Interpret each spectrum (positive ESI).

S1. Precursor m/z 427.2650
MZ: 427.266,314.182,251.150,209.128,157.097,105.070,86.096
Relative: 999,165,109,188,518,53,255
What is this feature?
Formula candidates: C19H35N6O5+ 0.15. By mass alone: 157.097 C7H13N2O2+, 105.070 C8H9+, 86.096 C5H12N+. Often a marker: 86.096 (leucine or isoleucine immonium); isomers are possible. Elutes at 6.8 min.

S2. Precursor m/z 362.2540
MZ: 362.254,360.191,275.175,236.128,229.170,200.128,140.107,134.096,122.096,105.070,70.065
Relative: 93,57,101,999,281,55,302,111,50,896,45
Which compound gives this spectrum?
By mass alone: 140.107 C8H14NO+, 134.096 C9H12N+, 122.096 C8H12N+, 105.070 C8H9+. Elutes at 6.3 min.

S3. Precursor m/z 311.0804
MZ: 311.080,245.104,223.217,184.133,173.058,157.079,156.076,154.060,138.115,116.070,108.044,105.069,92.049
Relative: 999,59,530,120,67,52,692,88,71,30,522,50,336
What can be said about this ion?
Likely Sulfadimethoxine, COc1cc(NS(=O)(=O)c2ccc(N)cc2)nc(OC)n1 (C12H14N4O4S, [M+H]+). Likely class: Benzene and substituted derivatives. Elutes at 7.0 min.
Structure candidates for C12H14N4O4S [M+H]+, most likely first: 0.71 Sulfadimethoxine, COc1cc(NS(=O)(=O)c2ccc(N)cc2)nc(OC)n1 | 0.22 sulphamoprine, COc1cc(OC)nc(NS(=O)(=O)c2ccc(N)cc2)n1 | 0.07 something else
Peak assignments: 311.080 precursor | 245.104 C12H13N4O2+ | 156.076 C6H10N3O2+ from *Nc1cc(OC)nc(OC)n1 | 154.060 C6H8N3O2+ from *Nc1cc(OC)nc(OC)n1 | 116.070 C5H10NO2+ | 108.044 C6H6NO+ | 105.069 C8H9+ | 92.049 C6H6N+ from *c1ccc(N)cc1

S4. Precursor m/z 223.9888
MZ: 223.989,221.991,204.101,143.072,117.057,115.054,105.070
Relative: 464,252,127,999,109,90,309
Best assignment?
Not annotated. Elutes at 5.7 min.

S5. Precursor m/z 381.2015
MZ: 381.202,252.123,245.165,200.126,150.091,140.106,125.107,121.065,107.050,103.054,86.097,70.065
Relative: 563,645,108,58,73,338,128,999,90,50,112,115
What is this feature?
Formula candidates: C19H29N2O6+ 0.83. The first would be C19H28N2O6 as [M+H]+. Under C19H29N2O6+: assigned ions: 252.123 C13H18NO4+, 245.165 C15H21N2O+, 150.091 C9H12NO+, 140.106 C8H14NO+, 125.107 C7H13N2+, 121.065 C8H9O+, 107.050 C7H7O+, 103.054 C8H7+, 86.097 C5H12N+, 70.065 C4H8N+. Elutes at 5.2 min.

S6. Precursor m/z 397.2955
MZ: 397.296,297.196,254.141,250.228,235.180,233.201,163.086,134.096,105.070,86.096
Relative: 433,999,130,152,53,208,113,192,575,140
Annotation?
Ion formula probably C24H37N4O+. Elutes at 8.8 min.
Peak assignments: 397.296 precursor | 297.196 C19H25N2O+ | 254.141 C16H18N2O+• | 250.228 C15H28N3+ | 235.180 C14H23N2O+ | 233.201 C15H25N2+ | 163.086 C9H11N2O+ | 134.096 C9H12N+ | 105.070 C8H9+ | 86.096 C5H12N+

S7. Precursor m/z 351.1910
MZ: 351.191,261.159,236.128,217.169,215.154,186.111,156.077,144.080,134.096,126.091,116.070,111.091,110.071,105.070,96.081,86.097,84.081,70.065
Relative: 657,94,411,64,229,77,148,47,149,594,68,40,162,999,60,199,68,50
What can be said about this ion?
Formula candidates: C18H27N2O5+ 0.75. The first would be C18H26N2O5 as [M+H]+. Under C18H27N2O5+: main product ions: 261.159 C15H21N2O2+, 236.128 C13H18NO3+, 217.169 C14H21N2+, 215.154 C14H19N2+, 186.111 C9H16NO3+, 144.080 C10H10N+, 134.096 C9H12N+, 126.091 C7H12NO+, 116.070 C5H10NO2+, 111.091 C6H11N2+, 105.070 C8H9+, 96.081 C6H10N+, 86.097 C5H12N+, 84.081 C5H10N+, 70.065 C4H8N+. Elutes at 5.5 min.

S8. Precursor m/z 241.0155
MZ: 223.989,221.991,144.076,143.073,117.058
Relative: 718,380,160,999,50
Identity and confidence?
Ion C10H12BrN2+, likely [M+H]+ of C10H11BrN2; structure open. The selected precursor is its M+2 isotope peak. Elutes at 5.7 min.

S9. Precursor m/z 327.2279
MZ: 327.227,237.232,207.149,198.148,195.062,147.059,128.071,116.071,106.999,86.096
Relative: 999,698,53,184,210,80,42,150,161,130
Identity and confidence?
By mass alone: 116.071 C5H10NO2+, 86.096 C5H12N+. Often a marker: 86.096 (leucine or isoleucine immonium); isomers are possible. Elutes at 5.8 min.

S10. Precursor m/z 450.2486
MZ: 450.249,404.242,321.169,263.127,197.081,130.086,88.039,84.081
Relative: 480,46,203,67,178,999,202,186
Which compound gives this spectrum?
Formula candidates: C24H36NO7+ 0.90. Under C24H36NO7+: peaks explained: 404.242 C23H34NO5+, 321.169 C18H25O5+, 263.127 C15H19O4+, 197.081 C10H13O4+, 130.086 C6H12NO2+, 88.039 C3H6NO2+, 84.081 C5H10N+. Elutes at 8.5 min.

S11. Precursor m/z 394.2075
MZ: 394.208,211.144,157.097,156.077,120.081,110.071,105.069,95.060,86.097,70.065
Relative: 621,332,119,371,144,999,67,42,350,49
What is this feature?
Formula candidates: C18H28N5O5+ 0.30. By mass alone: 157.097 C7H13N2O2+, 156.077 C6H10N3O2+, 120.081 C8H10N+, 110.071 C5H8N3+, 105.069 C8H9+, 86.097 C5H12N+. Often a marker: 110.071 (histidine immonium), 86.097 (leucine or isoleucine immonium); isomers are possible. Elutes at 6.0 min.

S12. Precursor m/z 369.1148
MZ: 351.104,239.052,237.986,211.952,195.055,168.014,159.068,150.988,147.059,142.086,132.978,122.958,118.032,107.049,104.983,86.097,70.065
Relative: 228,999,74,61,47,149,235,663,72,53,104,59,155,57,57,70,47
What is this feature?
Formula candidates: C13H25N2O6S2+ 0.20. Neutral losses: H2O to 351.104. By mass alone: 142.086 C7H12NO2+, 107.049 C7H7O+, 86.097 C5H12N+. Elutes at 4.7 min.

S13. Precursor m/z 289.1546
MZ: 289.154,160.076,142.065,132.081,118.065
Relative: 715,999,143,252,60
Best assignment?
Ion formula probably C16H21N2O3+. Elutes at 3.8 min.
Peak assignments: 289.154 precursor | 160.076 C10H10NO+ | 142.065 C10H8N+ | 132.081 C9H10N+ | 118.065 C8H8N+

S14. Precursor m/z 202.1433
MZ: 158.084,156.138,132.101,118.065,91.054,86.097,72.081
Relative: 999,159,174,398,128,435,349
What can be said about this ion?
Ion C10H20NO3+, likely [M+H]+ of C10H19NO3; structure open. Likely class: Carboxylic acids and derivatives. Elutes at 6.1 min.
Peak assignments: 156.138 C9H18NO+ | 132.101 C6H14NO2+ | 118.065 C8H8N+ | 91.054 C7H7+ | 86.097 C5H12N+ | 72.081 C4H10N+

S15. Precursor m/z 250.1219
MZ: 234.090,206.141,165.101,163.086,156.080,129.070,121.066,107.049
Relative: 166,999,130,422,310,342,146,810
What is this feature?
Composition C17H16NO+; not identified further. This ion alone may not settle the call. Elutes at 6.2 min.
Peak assignments: 234.090 C16H12NO+ | 156.080 C11H10N+ | 129.070 C10H9+ | 121.066 C8H9O+ | 107.049 C7H7O+

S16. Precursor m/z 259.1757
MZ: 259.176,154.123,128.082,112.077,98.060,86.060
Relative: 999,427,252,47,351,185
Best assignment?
Ion C11H23N4O3+, likely [M+H]+ of C11H22N4O3; structure open. Likely class: Carboxylic acids and derivatives. A better scan would help confirm this. Elutes at 2.5 min.
Structure candidates for C11H22N4O3 [M+H]+, most likely first: 0.18 CC(C)CC(NC(=O)CCCN=C(N)N)C(=O)O (in silico) | 0.82 something else
Peak assignments: 259.176 precursor | 154.123 C9H16NO+ | 128.082 C5H10N3O+ | 98.060 C5H8NO+ | 86.060 C4H8NO+

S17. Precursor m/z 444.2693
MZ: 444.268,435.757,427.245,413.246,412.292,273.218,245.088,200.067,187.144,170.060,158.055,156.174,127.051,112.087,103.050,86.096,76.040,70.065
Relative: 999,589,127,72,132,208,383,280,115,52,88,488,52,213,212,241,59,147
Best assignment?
By mass alone: 156.174 C10H22N+, 112.087 C5H10N3+, 103.050 C3H7N2O2+, 86.096 C5H12N+, 76.040 C2H6NO2+, 70.065 C4H8N+. Often a marker: 86.096 (leucine or isoleucine immonium), 70.065 (proline immonium); isomers are possible. Elutes at 8.3 min.

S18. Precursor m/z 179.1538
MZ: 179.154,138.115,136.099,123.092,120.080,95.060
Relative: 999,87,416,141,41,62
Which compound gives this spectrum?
Ion C11H19N2+, likely [M+H]+ of C11H18N2; structure open. Elutes at 5.5 min.
Peak assignments: 179.154 precursor | 136.099 C8H12N2+• | 123.092 C7H11N2+ | 95.060 C5H7N2+

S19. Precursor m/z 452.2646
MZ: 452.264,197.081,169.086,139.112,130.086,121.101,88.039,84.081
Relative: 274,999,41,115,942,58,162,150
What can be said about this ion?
Formula candidates: C24H38NO7+ 0.54. Under C24H38NO7+: fragments: 197.081 C10H13O4+, 169.086 C9H13O3+, 139.112 C9H15O+, 121.101 C9H13+. Elutes at 8.1 min.

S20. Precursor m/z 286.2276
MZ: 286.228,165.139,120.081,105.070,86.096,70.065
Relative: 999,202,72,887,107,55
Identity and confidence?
Formula candidates: C18H28N3+ 0.88. The first would be C18H27N3 as [M+H]+. Under C18H28N3+: fragments: 165.139 C10H17N2+, 120.081 C8H10N+, 105.070 C8H9+, 86.096 C5H12N+, 70.065 C4H8N+. Elutes at 5.3 min.

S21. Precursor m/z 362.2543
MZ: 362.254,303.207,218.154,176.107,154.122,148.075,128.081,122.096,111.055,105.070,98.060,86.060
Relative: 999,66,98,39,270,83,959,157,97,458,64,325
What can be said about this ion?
Formula candidates: C19H32N5O2+ 0.69. The first would be C19H31N5O2 as [M+H]+. Under C19H32N5O2+: fragment formulas: 303.207 C18H27N2O2+, 218.154 C14H20NO+, 176.107 C11H14NO+, 154.122 C9H16NO+, 148.075 C9H10NO+, 128.081 C5H10N3O+, 122.096 C8H12N+, 111.055 C5H7N2O+, 105.070 C8H9+, 98.060 C5H8NO+, 86.060 C4H8NO+. Elutes at 7.2 min.

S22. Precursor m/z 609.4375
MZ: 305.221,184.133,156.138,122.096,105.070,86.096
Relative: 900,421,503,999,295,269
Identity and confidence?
Possibly a dimer of the ion at 305.221. Formula candidates: C34H62N2O5P+ 0.08. By mass alone: 122.096 C8H12N+, 105.070 C8H9+, 86.096 C5H12N+. Often a marker: 86.096 (leucine or isoleucine immonium); isomers are possible. Elutes at 9.5 min.

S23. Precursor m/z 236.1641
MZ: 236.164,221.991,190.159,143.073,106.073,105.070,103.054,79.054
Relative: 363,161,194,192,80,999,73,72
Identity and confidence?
[M+H]+ of C14H21NO2; a weak lead is 4-methyl-2-(2-phenylethylamino)pentanoic acid, CC(C)CC(NCCc1ccccc1)C(=O)O or something close to it. Likely class: Carboxylic acids and derivatives. Elutes at 5.7 min.
Structure candidates for C14H21NO2 [M+H]+, most likely first: 0.37 4-methyl-2-(2-phenylethylamino)pentanoic acid, CC(C)CC(NCCc1ccccc1)C(=O)O | 0.63 something else
Peak assignments: 236.164 precursor | 190.159 C13H20N+ | 105.070 C8H9+ | 103.054 C8H7+ | 79.054 C6H7+

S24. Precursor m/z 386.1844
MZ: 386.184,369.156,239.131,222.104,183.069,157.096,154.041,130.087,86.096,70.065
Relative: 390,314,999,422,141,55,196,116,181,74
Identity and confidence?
By mass alone: 130.087 C6H12NO2+, 86.096 C5H12N+, 70.065 C4H8N+. Often a marker: 86.096 (leucine or isoleucine immonium); isomers are possible. Elutes at 6.9 min.

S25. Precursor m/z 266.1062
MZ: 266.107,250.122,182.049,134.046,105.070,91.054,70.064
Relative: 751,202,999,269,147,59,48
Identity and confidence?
Tentatively CSc1nc(NCC=C(C)CO)c2[nH]cnc2n1 (C11H15N5OS, [M+H]+). Likely class: Imidazopyrimidines. Elutes at 5.9 min.
Structure candidates for C11H15N5OS [M+H]+, most likely first: 0.69 CSc1nc(NCC=C(C)CO)c2[nH]cnc2n1 | 0.31 something else
Peak assignments: 266.107 precursor | 182.049 C6H8N5S+ | 134.046 C5H4N5+ | 105.070 C8H9+ | 91.054 C7H7+ | 70.064 C4H8N+

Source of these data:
Sample origin: Pseudoalteromonas
Mass spectrometer: impact II
Medium: agar
Strain: DL2-2.2
Extract: Wet
Study: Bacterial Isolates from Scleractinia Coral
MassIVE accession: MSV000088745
